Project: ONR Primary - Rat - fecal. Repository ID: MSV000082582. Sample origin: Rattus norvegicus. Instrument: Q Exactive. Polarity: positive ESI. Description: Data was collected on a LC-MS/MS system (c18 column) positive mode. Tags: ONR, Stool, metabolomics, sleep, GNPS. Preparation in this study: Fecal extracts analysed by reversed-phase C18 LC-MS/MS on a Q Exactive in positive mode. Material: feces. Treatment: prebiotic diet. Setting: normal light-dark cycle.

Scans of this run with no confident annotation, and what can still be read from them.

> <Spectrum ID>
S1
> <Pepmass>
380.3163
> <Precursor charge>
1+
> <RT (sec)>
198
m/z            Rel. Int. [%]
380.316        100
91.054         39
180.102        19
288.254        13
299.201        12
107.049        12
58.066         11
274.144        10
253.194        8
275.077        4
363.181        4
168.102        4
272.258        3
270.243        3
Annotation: Tentative composition C23H42NO3+.
Peaks:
380.316 precursor
288.254 C16H34NO3+
272.258 C16H34NO2+
270.243 C16H32NO2+
180.102 C10H14NO2+
168.102 C9H14NO2+
107.049 C7H7O+
91.054 C7H7+
58.066 C3H8N+

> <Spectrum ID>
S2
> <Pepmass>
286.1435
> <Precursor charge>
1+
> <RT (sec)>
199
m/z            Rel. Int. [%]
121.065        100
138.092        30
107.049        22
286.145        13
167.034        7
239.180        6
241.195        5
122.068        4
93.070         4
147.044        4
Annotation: [M+H]+ of C17H19NO3, probably 3-(4-hydroxyphenyl)-N-[2-(4-hydroxyphenyl)ethyl]propanamide, O=C(CCc1ccc(O)cc1)NCCc1ccc(O)cc1.
Peaks:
286.145 precursor
147.044 C9H7O2+
138.092 C8H12NO+
121.065 C8H9O+
107.049 C7H7O+ hydroxybenzyl
93.070 C7H9+
Candidates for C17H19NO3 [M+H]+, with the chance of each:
3-(4-hydroxyphenyl)-N-[2-(4-hydroxyphenyl)ethyl]propanamide, O=C(CCc1ccc(O)cc1)NCCc1ccc(O)cc1 71%
none of these 29%

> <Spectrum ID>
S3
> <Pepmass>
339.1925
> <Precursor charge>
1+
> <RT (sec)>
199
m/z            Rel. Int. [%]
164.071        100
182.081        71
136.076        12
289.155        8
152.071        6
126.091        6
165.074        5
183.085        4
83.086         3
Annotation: Ion formula C20H28NaO3+; adduct and structure open. This ion alone may not settle the call. Some main peaks are unassigned, so the spectrum may be mixed.

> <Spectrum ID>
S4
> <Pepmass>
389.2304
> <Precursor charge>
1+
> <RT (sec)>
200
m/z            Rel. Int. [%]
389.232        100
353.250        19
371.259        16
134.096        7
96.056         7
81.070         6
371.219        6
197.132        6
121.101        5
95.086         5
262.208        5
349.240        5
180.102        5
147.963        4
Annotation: Ion formula C21H34NaO5+; adduct and structure open. This scan alone may not settle the call.

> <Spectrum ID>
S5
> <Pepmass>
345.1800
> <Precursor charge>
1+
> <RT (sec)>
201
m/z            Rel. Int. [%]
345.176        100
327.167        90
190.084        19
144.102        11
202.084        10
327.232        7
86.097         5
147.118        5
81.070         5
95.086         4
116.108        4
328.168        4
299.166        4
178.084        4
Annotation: Low-mass fragments fit 144.102 C7H14NO2+, 86.097 C5H12N+, 81.070 C6H9+. Formula: undetermined. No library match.

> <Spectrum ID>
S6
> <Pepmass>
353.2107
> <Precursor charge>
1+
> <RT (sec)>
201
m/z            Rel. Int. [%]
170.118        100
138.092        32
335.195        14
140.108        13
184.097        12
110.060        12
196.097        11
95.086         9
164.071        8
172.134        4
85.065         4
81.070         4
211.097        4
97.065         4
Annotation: Low-mass fragments fit 140.108 C8H14NO+, 138.092 C8H12NO+, 110.060 C6H8NO+, 95.086 C7H11+. Formula: undetermined. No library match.

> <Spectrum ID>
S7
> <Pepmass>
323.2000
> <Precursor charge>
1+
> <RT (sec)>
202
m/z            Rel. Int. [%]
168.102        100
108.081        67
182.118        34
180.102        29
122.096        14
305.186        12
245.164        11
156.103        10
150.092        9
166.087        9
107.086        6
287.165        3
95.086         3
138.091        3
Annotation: Low-mass fragments fit 122.096 C8H12N+, 108.081 C7H10N+, 107.086 C8H11+. Formula: undetermined. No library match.

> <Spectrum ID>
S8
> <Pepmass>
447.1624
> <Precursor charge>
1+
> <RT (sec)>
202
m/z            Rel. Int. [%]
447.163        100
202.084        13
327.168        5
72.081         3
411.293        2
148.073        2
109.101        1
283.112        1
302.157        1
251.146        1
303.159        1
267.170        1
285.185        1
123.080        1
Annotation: Low-mass fragments fit 109.101 C8H13+, 72.081 C4H10N+. Formula: undetermined. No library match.

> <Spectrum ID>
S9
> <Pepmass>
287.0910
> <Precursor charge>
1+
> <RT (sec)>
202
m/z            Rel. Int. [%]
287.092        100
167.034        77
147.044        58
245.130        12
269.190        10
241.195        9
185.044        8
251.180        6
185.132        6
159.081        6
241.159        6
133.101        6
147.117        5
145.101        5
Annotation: [M+H]+ of C16H14O5; best candidate, uncertain: Sakuranetin, COc1cc(O)c2c(c1)OC(c1ccc(O)cc1)CC2=O.
Peaks:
287.092 precursor
185.044 C8H9O5+
167.034 C8H7O4+
159.081 C11H11O+
147.044 C9H7O2+
Candidates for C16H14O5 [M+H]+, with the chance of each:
Sakuranetin, COc1cc(O)c2c(c1)OC(c1ccc(O)cc1)CC2=O 68%
none of these 32%

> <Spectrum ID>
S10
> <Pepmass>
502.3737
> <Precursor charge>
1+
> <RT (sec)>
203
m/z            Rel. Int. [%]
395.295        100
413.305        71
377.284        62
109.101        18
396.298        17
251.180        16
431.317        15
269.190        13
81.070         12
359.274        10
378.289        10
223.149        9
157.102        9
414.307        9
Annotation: Likely formula C27H48O7 ([M+NH4]+, ion C27H52NO7+). Some main peaks are unassigned, so the spectrum may be mixed.

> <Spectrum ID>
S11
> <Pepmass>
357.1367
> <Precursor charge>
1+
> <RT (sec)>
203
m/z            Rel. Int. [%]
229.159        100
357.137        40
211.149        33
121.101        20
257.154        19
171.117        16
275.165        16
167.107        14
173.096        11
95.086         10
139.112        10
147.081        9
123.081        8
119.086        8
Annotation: Likely formula C17H24O6S ([M+H]+, ion C17H25O6S+).
Peaks:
357.137 precursor
275.165 C17H23O3+
257.154 C17H21O2+
229.159 C16H21O+
211.149 C16H19+
173.096 C12H13O+
171.117 C13H15+
167.107 C10H15O2+
147.081 C10H11O+
139.112 C9H15O+
123.081 C8H11O+
121.101 C9H13+
119.086 C9H11+
95.086 C7H11+

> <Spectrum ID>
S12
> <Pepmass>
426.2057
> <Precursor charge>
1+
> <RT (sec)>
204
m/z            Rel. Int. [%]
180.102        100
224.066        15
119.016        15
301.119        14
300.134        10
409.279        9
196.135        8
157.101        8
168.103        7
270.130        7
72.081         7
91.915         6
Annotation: Low-mass fragments fit 168.103 C9H14NO2+, 157.101 C12H13+, 72.081 C4H10N+. Formula: undetermined. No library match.

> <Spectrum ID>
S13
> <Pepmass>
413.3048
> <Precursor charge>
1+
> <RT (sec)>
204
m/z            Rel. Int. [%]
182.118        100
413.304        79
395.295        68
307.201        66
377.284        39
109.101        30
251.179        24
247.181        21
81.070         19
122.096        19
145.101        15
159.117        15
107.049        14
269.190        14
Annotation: Likely formula C27H44O5 ([M+H-2H2O]+, ion C27H41O3+). Likely class: Steroids and steroid derivatives.
Peaks:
413.304 precursor
395.295 C27H39O2+
377.284 C27H37O+
269.190 C19H25O+
251.179 C19H23+
159.117 C12H15+
145.101 C11H13+
109.101 C8H13+
107.049 C7H7O+
81.070 C6H9+

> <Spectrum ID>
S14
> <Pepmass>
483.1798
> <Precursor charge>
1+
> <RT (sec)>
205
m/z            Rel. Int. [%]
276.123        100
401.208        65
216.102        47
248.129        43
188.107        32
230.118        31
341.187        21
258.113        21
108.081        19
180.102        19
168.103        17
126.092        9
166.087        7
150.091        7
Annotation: Low-mass fragments fit 168.103 C9H14NO2+, 166.087 C9H12NO2+, 126.092 C7H12NO+, 108.081 C7H10N+. Ranked ion formulas (unconfirmed): C22H31N2O8S+, score 0.40. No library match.

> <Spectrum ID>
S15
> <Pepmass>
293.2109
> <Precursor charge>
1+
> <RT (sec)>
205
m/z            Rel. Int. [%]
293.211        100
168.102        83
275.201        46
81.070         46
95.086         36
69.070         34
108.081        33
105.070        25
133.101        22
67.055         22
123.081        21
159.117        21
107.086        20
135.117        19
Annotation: Ion formula C18H29O3+; adduct and structure open.
Peaks:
293.211 precursor
275.201 C18H27O2+
159.117 C12H15+
135.117 C10H15+
133.101 C10H13+
123.081 C8H11O+
107.086 C8H11+
105.070 C8H9+
95.086 C7H11+
81.070 C6H9+
69.070 C5H9+
67.055 C5H7+

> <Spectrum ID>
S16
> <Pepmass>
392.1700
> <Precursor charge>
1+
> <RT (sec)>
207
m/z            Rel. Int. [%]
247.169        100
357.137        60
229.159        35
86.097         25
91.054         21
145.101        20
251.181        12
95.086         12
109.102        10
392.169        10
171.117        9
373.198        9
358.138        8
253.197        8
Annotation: Tentative composition C20H26NO7+. This scan alone may not settle the call.
Peaks:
392.169 precursor
251.181 C19H23+
247.169 C16H23O2+
229.159 C16H21O+
171.117 C13H15+
145.101 C11H13+
109.102 C8H13+
95.086 C7H11+
91.054 C7H7+
86.097 C5H12N+

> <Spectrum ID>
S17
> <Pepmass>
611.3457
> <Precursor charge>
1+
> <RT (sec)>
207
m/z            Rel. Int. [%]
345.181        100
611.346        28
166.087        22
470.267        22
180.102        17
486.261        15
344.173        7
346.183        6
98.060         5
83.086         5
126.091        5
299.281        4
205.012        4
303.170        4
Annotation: Likely formula C33H46N4O7 ([M+H]+, ion C33H47N4O7+). Likely class: Tetrapyrroles and derivatives.
Peaks:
611.346 precursor
486.261 C26H36N3O6+
345.181 C19H25N2O4+
299.281 C16H35N4O+
180.102 C10H14NO2+
166.087 C9H12NO2+
126.091 C7H12NO+
98.060 C5H8NO+
83.086 C6H11+
Candidates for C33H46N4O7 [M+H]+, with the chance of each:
CCC1C(C=C2NC(Cc3[nH]c(CC4NC(=O)C(C(C)O)=C4C)c(C)c3CCC(=O)O)=C(CCC(=O)O)C2C)NC(=O)C1C 9%
CCC1C(CC2=NC(Cc3[nH]c(CC4NC(=O)C(CCO)=C4C)c(C)c3CCC(=O)O)C(CCC(=O)O)=C2C)NC(=O)C1C (in silico) 7%
CCC1=C(C)C(Cc2[nH]c(Cc3[nH]c(CC4NC(=O)C(C)C4CCO)c(C)c3CCC(=O)O)c(CCC(=O)O)c2C)NC1=O (in silico) 4%
none of these 80%

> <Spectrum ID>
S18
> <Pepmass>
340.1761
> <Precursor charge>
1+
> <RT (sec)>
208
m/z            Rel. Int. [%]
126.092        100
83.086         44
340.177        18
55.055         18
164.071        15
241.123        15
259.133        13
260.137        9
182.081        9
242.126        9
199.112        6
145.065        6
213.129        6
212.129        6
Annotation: Tentative composition C17H26NO6+. This scan alone may not settle the call.
Peaks:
340.177 precursor
259.133 C16H19O3+
241.123 C16H17O2+
212.129 C11H18NO3+
199.112 C14H15O+
182.081 C9H12NO3+
164.071 C9H10NO2+
145.065 C10H9O+
126.092 C7H12NO+
83.086 C6H11+
55.055 C4H7+

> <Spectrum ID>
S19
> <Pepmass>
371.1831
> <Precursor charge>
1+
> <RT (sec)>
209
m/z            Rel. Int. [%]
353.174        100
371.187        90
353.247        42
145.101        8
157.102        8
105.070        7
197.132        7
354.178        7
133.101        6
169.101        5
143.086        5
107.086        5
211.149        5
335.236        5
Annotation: Mass differences fit H2O to 353.174. Low-mass fragments fit 169.101 C13H13+, 157.102 C12H13+, 145.101 C11H13+, 143.086 C11H11+, 133.101 C10H13+, 107.086 C8H11+, 105.070 C8H9+. Formula: undetermined. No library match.

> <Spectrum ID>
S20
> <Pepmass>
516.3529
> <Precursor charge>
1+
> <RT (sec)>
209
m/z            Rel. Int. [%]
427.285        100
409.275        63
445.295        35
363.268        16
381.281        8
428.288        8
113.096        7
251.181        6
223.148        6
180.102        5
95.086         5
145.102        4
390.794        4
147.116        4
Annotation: Likely formula C27H46O8 ([M+NH4]+, ion C27H50NO8+).
Peaks:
445.295 C27H41O5+
427.285 C27H39O4+
381.281 C26H37O2+
251.181 C19H23+
223.148 C17H19+
180.102 C10H14NO2+
113.096 C7H13O+
95.086 C7H11+

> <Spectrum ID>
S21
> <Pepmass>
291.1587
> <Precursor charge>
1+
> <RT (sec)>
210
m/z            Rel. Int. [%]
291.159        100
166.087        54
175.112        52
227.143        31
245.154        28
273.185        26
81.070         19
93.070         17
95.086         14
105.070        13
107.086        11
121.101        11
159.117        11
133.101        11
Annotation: Tentative composition C17H23O4+.
Peaks:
291.159 precursor
245.154 C16H21O2+
227.143 C16H19O+
175.112 C12H15O+
159.117 C12H15+
133.101 C10H13+
121.101 C9H13+
107.086 C8H11+
105.070 C8H9+
95.086 C7H11+
93.070 C7H9+
81.070 C6H9+

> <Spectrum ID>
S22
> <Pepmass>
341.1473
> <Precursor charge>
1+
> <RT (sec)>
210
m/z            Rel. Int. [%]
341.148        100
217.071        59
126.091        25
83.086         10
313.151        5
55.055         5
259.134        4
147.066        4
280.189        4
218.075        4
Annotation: Tentative composition C17H22N2NaO4+. This scan alone may not settle the call.
Peaks:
341.148 precursor
313.151 C16H22N2NaO3+
259.134 C16H19O3+
217.071 C10H12NNaO3+•
147.066 C6H11O4+
126.091 C7H12NO+
83.086 C6H11+
55.055 C4H7+

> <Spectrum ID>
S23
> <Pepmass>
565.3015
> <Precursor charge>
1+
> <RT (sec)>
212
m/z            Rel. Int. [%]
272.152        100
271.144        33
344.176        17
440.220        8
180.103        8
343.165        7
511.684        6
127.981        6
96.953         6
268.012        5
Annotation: Tentative composition C31H41N4O6+.
Peaks:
344.176 C22H22N3O+
343.165 C19H23N2O4+
272.152 C16H20N2O2+•
271.144 C16H19N2O2+
180.103 C10H14NO2+

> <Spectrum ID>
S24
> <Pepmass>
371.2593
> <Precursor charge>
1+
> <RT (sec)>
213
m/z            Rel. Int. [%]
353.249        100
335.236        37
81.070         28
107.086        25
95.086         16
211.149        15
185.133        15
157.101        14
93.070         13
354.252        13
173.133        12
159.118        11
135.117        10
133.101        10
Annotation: Mass differences fit H2O to 353.249. Low-mass fragments fit 173.133 C13H17+, 159.118 C12H15+, 157.101 C12H13+, 135.117 C10H15+, 133.101 C10H13+, 107.086 C8H11+, 95.086 C7H11+, 93.070 C7H9+, 81.070 C6H9+. Formula: undetermined. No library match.

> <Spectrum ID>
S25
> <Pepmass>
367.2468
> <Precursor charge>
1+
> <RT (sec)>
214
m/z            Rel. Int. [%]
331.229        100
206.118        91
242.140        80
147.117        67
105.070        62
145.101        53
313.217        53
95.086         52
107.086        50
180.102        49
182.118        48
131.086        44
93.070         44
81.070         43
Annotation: Tentative composition C21H35O5+.
Peaks:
331.229 C21H31O3+
313.217 C21H29O2+
147.117 C11H15+
145.101 C11H13+
131.086 C10H11+
107.086 C8H11+
105.070 C8H9+
95.086 C7H11+
93.070 C7H9+
81.070 C6H9+
Candidates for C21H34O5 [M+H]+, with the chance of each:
Cortolone, CC12CCC(O)CC1CCC1C2C(=O)CC2(C)C1CCC2(O)C(O)CO 10%
CC12CCC(O)CC1CCC1C2C(O)CC2(C)C1CCC2(O)C(=O)CO 4%
none of these 86%

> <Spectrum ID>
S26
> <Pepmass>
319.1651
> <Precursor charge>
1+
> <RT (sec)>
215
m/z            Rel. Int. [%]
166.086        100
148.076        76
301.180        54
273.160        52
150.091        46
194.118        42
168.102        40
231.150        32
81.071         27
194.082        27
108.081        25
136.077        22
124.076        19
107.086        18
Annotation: Likely formula C17H22N2O4 ([M+H]+, ion C17H23N2O4+).
Peaks:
273.160 C16H21N2O2+
231.150 C14H19N2O+
194.118 C11H16NO2+
194.082 C10H12NO3+
168.102 C9H14NO2+
166.086 C9H12NO2+
150.091 C9H12NO+
148.076 C9H10NO+
136.077 C8H10NO+
124.076 C7H10NO+
108.081 C7H10N+
107.086 C8H11+
81.071 C6H9+

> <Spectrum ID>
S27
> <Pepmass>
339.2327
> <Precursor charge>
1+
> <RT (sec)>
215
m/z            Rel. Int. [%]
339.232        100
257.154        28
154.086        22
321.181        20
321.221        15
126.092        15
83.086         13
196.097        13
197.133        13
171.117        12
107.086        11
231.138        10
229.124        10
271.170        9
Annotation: Likely calcium adduct ion: CaC17H35N2O2+.

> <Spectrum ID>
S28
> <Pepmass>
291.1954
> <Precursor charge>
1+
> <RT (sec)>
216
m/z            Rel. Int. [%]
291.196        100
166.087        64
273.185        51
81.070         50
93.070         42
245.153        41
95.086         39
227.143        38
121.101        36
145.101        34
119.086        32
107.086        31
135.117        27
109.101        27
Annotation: Ion formula C18H27O3+; adduct and structure open.
Peaks:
291.196 precursor
273.185 C18H25O2+
245.153 C16H21O2+
227.143 C16H19O+
145.101 C11H13+
135.117 C10H15+
121.101 C9H13+
119.086 C9H11+
109.101 C8H13+
107.086 C8H11+
95.086 C7H11+
93.070 C7H9+
81.070 C6H9+

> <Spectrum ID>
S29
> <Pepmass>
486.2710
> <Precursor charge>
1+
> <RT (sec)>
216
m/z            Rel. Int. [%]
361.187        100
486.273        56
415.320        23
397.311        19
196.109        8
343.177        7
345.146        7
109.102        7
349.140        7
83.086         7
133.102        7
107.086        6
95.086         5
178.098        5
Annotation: Low-mass fragments fit 133.102 C10H13+, 109.102 C8H13+, 107.086 C8H11+, 95.086 C7H11+, 83.086 C6H11+. Formula: undetermined. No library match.
